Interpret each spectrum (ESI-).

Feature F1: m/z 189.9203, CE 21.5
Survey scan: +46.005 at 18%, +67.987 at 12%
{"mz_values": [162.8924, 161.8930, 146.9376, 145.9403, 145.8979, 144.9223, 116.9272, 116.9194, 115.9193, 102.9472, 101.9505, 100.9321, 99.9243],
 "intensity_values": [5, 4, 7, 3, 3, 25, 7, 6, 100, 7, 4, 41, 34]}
Reads as inorganic or metal-containing ion. tR 1.6 min.

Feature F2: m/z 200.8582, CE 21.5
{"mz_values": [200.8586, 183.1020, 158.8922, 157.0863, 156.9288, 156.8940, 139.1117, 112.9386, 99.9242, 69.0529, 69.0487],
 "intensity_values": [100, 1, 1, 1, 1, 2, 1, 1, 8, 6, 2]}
Reads as inorganic or metal-containing ion. tR 1.6 min.

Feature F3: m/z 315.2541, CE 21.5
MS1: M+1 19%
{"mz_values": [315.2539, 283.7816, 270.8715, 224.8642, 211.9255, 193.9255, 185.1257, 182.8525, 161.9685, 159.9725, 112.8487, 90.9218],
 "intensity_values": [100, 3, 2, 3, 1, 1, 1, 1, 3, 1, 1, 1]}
Tentative composition C18H35O4-. tR 1.6 min.

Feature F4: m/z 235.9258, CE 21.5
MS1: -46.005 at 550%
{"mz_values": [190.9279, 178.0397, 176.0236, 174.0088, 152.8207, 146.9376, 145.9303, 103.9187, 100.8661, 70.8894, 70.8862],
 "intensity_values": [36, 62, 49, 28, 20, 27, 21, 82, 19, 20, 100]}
Reads as inorganic or metal-containing ion. A better scan would help confirm this. tR 1.6 min.

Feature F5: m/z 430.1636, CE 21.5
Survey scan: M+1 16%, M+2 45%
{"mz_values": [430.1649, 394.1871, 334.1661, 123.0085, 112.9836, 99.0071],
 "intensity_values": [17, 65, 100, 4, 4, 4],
 "label": ["C20H29ClNO7- (precursor)", "C20H28NO7- loss of HCl", "C18H24NO5- loss of C2H5ClO2", "", "", ""]}
Tentative composition C20H29ClNO7-. This ion alone may not settle the call. tR 1.6 min.

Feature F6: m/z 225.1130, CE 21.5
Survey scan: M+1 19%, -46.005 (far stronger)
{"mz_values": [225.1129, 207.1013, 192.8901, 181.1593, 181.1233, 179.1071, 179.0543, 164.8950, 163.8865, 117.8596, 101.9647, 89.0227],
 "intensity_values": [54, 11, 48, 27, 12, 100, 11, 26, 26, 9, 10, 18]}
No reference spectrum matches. No confident formula. Neutral losses: H2O to 207.1013, CO2 to 181.1233, CH2O2 to 179.1071. tR 1.6 min.

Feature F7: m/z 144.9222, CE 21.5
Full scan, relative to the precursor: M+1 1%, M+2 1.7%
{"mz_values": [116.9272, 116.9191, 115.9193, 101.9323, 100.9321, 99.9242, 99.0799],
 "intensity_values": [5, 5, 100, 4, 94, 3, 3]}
Reads as inorganic or metal-containing ion. tR 1.7 min.

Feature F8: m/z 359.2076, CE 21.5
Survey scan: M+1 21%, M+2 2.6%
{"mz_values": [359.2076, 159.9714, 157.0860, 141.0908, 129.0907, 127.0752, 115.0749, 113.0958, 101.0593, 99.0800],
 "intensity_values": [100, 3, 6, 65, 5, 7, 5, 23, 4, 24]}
Tentative composition C18H31O7-. tR 1.7 min.

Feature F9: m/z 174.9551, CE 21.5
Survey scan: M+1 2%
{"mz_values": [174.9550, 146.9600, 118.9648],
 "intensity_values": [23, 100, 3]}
Reads as inorganic or metal-containing ion. tR 1.7 min.

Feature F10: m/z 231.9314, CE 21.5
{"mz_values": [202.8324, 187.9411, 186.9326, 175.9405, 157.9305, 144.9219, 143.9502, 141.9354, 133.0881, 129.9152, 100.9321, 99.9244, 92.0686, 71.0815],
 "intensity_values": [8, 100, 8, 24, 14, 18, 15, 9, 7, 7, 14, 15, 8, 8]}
Reads as inorganic or metal-containing ion. tR 1.7 min.

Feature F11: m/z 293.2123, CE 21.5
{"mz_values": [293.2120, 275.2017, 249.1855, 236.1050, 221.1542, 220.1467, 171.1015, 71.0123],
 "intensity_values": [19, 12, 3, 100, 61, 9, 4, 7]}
Composition C18H29O3-; not identified further. A better scan would help confirm this. The spectrum may be mixed. tR 1.7 min.

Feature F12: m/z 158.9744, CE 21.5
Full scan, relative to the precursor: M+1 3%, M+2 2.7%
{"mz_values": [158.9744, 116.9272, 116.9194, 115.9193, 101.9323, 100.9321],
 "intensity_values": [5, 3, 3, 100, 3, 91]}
Reads as inorganic or metal-containing ion. tR 1.7 min.

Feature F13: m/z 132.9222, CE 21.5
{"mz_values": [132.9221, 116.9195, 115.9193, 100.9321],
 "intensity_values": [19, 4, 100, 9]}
Reads as inorganic or metal-containing ion. A better scan would help confirm this. tR 1.7 min.

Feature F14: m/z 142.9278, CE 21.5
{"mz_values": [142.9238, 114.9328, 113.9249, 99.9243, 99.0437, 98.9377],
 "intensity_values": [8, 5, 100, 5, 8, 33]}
Reads as inorganic or metal-containing ion. tR 1.7 min.

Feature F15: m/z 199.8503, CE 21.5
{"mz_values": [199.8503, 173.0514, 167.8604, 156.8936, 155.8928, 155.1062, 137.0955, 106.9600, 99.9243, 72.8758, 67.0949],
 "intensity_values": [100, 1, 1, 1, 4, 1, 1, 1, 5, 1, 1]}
Reads as inorganic or metal-containing ion. tR 1.7 min.

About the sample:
Organism or sample type: Solanum lycopersicum
Mass spectrometer: Thermo Q Exactive Plus Orbitrap
Run details: treatment: hypoxia (48 h waterlogging); material: roots; extract: isopropanol/chloroform/methanol lipid extraction; strain: Moneymaker; method: C30 reversed phase, negative mode; chromatography: Reversed phase; Thermo Accucore C30 (150 x 2.1mm,2.6um)
Data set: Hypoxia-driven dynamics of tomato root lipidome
